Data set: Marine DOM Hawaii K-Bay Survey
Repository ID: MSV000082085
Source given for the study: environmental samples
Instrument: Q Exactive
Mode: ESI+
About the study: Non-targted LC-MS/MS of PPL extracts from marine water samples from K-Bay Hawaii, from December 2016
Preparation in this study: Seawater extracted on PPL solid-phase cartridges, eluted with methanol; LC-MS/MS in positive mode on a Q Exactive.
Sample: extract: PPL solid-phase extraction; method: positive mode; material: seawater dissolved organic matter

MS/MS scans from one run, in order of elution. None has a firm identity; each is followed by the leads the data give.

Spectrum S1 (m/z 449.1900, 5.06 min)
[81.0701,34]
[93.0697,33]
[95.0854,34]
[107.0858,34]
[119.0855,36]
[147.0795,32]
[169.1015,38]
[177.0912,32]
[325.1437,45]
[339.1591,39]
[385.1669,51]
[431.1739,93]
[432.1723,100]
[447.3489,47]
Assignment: Fragments with one fitting formula: 169.1015 C13H13+, 119.0855 C9H11+, 107.0858 C8H11+, 95.0854 C7H11+, 93.0697 C7H9+, 81.0701 C6H9+. No confident formula. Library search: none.

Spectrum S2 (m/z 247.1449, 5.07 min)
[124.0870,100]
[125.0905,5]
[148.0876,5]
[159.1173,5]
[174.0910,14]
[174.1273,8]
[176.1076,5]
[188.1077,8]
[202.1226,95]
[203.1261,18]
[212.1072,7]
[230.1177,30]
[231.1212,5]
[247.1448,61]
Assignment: Ion formula probably C14H19N2O2+. This scan alone may not settle the call. Estimated probability 0.86.
Assigned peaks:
159.1173 C12H15+ (loss of C2H4N2O2)
174.0910 C11H12NO+ (loss of C3H7NO)
174.1273 C12H16N+ (loss of C2H3NO2)
176.1076 C11H14NO+ (loss of C3H5NO)
188.1077 C12H14NO+ (loss of C2H5NO)
202.1226 C13H16NO+ (loss of CH3NO)
212.1072 C14H14NO+ (loss of H2O + NH3)
230.1177 C14H16NO2+ (loss of NH3)
247.1448 C14H19N2O2+ (precursor)

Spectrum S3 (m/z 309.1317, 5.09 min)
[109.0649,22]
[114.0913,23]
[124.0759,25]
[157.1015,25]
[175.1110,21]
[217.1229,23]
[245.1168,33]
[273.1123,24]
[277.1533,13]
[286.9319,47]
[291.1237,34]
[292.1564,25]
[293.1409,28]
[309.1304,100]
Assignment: Mass differences fit 2 H2O to 273.1123, CH2O2 + H2O to 245.1168. Fragments with one fitting formula: 157.1015 C12H13+. No confident formula. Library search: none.

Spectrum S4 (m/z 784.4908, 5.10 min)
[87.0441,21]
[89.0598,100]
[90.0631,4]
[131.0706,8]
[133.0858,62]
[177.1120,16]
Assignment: [M+NH4]+ of C34H70O18, probably HO-PEG17-OH, OCCOCCOCCOCCOCCOCCOCCOCCOCCOCCOCCOCCOCCOCCOCCOCCOCCO. Likely class: Organooxygen compounds. Estimated probability 0.87.
Candidates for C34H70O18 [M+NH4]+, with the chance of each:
HO-PEG17-OH, OCCOCCOCCOCCOCCOCCOCCOCCOCCOCCOCCOCCOCCOCCOCCOCCOCCO (0.87)
not listed (0.13)
Assigned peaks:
87.0441 C4H7O2+
89.0598 C4H9O2+ (piece *CCOCCO)
131.0706 C6H11O3+
133.0858 C6H13O3+ (piece *CCOCCOCCO)
177.1120 C8H17O4+ (piece *CCOCCOCCOCCO)

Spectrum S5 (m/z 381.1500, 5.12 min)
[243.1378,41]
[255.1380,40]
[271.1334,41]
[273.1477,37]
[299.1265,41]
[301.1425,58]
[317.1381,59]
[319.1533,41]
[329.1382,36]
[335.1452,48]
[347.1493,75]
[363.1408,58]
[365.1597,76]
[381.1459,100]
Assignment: Mass differences fit H2O to 363.1408, CH2O2 to 335.1452. No confident formula. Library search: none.

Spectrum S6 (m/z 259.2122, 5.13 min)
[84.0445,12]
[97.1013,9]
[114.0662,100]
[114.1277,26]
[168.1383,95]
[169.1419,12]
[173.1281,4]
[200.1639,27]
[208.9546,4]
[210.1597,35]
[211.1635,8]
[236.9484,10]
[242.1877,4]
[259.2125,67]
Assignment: C12H27N4O2+; most likely C12H26N4O2 as [M+H]+. No structure assigned. Likely class: Carboxylic acids and derivatives. Estimated probability 0.84.
Assigned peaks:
84.0445 C4H6NO+ (loss of C8H21N3O)
97.1013 C7H13+ (loss of C5H14N4O2)
114.0662 C4H8N3O+ (loss of C8H19NO)
114.1277 C7H16N+ (loss of C5H11N3O2)
168.1383 C10H18NO+ (loss of C2H9N3O)
173.1281 C8H17N2O2+ (loss of C4H10N2)
200.1639 C11H22NO2+ (loss of CH5N3)
210.1597 C11H20N3O+ (loss of CH7NO)
242.1877 C12H24N3O2+ (loss of NH3)
259.2125 C12H27N4O2+ (precursor)

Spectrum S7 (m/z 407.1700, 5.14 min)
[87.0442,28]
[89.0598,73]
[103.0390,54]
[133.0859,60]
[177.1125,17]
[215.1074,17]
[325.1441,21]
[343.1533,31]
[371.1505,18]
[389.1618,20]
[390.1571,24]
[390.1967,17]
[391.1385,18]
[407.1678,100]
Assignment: C21H27O8+; most likely C21H26O8 as [M+H]+. No structure assigned. Estimated probability 0.79.
Assigned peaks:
87.0442 C4H7O2+
89.0598 C4H9O2+
103.0390 C4H7O3+
133.0859 C6H13O3+
177.1125 C8H17O4+
215.1074 C14H15O2+ (loss of C7H12O6)
325.1441 C20H21O4+ (loss of CH6O4)
343.1533 C20H23O5+ (loss of CH2O2 + H2O)
371.1505 C21H23O6+ (loss of 2 H2O)
389.1618 C21H25O7+ (loss of H2O)
391.1385 C20H23O8+ (loss of CH4)
407.1678 C21H27O8+ (precursor)

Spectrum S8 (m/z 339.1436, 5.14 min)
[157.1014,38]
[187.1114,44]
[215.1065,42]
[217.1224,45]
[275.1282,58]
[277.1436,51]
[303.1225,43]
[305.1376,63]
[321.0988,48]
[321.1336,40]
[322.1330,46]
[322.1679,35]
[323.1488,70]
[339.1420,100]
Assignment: C17H23O7+; most likely C17H22O7 as [M+H]+. No structure assigned. Estimated probability 0.91.
Assigned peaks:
157.1014 C12H13+ (loss of C5H10O7)
187.1114 C13H15O+ (loss of C4H8O6)
215.1065 C14H15O2+ (loss of C3H8O5)
217.1224 C14H17O2+ (loss of C3H6O5)
275.1282 C16H19O4+ (loss of CH2O2 + H2O)
277.1436 C16H21O4+ (loss of CH2O3)
303.1225 C17H19O5+ (loss of 2 H2O)
321.1336 C17H21O6+ (loss of H2O)
339.1420 C17H23O7+ (precursor)

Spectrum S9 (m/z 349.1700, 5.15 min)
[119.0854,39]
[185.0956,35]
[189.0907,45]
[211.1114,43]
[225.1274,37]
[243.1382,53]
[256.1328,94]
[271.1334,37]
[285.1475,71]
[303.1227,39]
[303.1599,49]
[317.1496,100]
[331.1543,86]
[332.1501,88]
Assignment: Fragments with one fitting formula: 119.0854 C9H11+. No confident formula. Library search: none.

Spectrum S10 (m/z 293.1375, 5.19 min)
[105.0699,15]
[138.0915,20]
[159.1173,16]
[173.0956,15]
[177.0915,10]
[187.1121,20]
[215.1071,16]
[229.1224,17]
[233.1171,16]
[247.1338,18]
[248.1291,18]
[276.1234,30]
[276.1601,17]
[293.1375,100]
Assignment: The ion is C16H21O5+. Estimated probability 0.98.
Assigned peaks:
105.0699 C8H9+ (loss of C8H12O5)
159.1173 C12H15+ (loss of C4H6O5)
173.0956 C12H13O+ (loss of C4H8O4)
177.0915 C11H13O2+ (loss of C5H8O3)
187.1121 C13H15O+ (loss of C3H6O4)
215.1071 C14H15O2+ (loss of C2H6O3)
229.1224 C15H17O2+ (loss of CH2O2 + H2O)
233.1171 C14H17O3+ (loss of C2H4O2)
247.1338 C15H19O3+ (loss of CH2O2)
293.1375 C16H21O5+ (precursor)

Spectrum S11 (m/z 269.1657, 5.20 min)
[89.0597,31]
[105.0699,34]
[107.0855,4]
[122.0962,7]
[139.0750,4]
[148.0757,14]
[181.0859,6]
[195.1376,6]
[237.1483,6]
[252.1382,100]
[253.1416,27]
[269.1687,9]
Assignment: C17H21N2O+; most likely C17H20N2O as [M+H]+. No structure assigned. This scan alone may not settle the call. Estimated probability 0.73.
Candidates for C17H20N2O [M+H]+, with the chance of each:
2-(2-aminoethyl)-N-(2-phenylethyl)benzamide, NCCc1ccccc1C(=O)NCCc1ccccc1 (0.23)
2-[2-(aminomethyl)phenyl]-N-(2-phenylethyl)acetamide, NCc1ccccc1CC(=O)NCCc1ccccc1 (0.03)
not listed (0.74)
Assigned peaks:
105.0699 C8H9+ (loss of C9H12N2O)
122.0962 C8H12N+ (loss of C9H9NO)
148.0757 C9H10NO+ (loss of C8H11N)
252.1382 C17H18NO+ (loss of NH3)

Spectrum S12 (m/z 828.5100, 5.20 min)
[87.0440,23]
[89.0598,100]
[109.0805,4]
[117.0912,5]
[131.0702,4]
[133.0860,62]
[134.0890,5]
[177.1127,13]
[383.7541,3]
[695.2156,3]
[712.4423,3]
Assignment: [M+NH4]+ of C36H74O19; best candidate, uncertain: OCCOCCOCCOCCOCCOCCOCCOCCOCCOCCOCCOCCOCCOCCOCCOCCOCCOCCO. Likely class: Organooxygen compounds. Estimated probability 0.70.
Candidates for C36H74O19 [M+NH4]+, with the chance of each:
OCCOCCOCCOCCOCCOCCOCCOCCOCCOCCOCCOCCOCCOCCOCCOCCOCCOCCO (0.70)
not listed (0.30)
Assigned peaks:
87.0440 C4H7O2+
89.0598 C4H9O2+
117.0912 C6H13O2+
133.0860 C6H13O3+
177.1127 C8H17O4+

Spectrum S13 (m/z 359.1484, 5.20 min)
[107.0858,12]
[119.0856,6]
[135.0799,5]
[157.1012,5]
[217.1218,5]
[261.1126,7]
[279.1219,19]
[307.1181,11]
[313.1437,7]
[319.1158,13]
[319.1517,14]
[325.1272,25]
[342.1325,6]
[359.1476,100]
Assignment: Ion formula probably C20H23O6+. Estimated probability 0.86.
Assigned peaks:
107.0858 C8H11+
119.0856 C9H11+
135.0799 C9H11O+
157.1012 C12H13+
217.1218 C14H17O2+ (loss of C6H6O4)
261.1126 C15H17O4+ (loss of C5H6O2)
279.1219 C15H19O5+ (loss of C5H4O)
307.1181 C16H19O6+ (loss of C4H4)
313.1437 C19H21O4+ (loss of CH2O2)
319.1158 C17H19O6+ (loss of C3H4)
359.1476 C20H23O6+ (precursor)

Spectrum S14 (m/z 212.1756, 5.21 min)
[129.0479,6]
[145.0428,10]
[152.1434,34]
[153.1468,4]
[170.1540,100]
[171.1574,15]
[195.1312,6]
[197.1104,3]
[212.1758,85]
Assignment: C11H22N3O+; most likely C11H21N3O as [M+H]+. No structure assigned. This scan alone may not settle the call. Estimated probability 0.76.
Assigned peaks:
152.1434 C10H18N+ (loss of CH4N2O)
170.1540 C10H20NO+ (loss of CH2N2)
212.1758 C11H22N3O+ (precursor)

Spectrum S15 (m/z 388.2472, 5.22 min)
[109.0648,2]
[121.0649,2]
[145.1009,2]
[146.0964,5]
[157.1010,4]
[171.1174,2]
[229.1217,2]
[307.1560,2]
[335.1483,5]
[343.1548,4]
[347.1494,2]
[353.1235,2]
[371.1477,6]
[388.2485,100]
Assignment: Ion formula probably C23H34NO4+. This scan alone may not settle the call. Estimated probability 0.77.
Candidates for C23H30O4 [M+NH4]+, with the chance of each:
Nestoron, C=C1CC2C3CCC4=CC(=O)CCC4C3CCC2(C)C1(OC(C)=O)C(C)=O (0.11)
not listed (0.89)
Assigned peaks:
109.0648 C7H9O+
121.0649 C8H9O+
145.1009 C11H13+
146.0964 C10H12N+
157.1010 C12H13+
171.1174 C13H15+
229.1217 C15H17O2+ (loss of C8H17NO2)
388.2485 C23H34NO4+ (precursor)
